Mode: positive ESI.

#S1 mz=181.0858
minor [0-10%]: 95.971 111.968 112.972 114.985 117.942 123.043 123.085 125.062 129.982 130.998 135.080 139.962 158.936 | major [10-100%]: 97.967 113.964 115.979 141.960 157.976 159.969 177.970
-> Likely inorganic or metal-containing ion. Confidence 0.80. Retention time: 700 s.

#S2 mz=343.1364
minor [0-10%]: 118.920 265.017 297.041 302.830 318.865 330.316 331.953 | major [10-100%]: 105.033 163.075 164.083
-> Candidate ion formulas, none certain: C20H23O3S+ 0.40. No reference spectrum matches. Retention time: 710 s.

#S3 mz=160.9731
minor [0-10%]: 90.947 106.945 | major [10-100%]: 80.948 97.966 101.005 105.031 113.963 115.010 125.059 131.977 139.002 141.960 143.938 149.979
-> Likely inorganic or metal-containing ion. Confidence 0.65. Retention time: 728 s.

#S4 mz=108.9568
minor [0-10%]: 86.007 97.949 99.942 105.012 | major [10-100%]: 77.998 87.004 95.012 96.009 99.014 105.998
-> No formula scored well. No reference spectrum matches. Retention time: 767 s.

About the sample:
Source: Homo sapiens
MS platform: maXis
This injection: material: feces
Dataset: Danone fermentation study
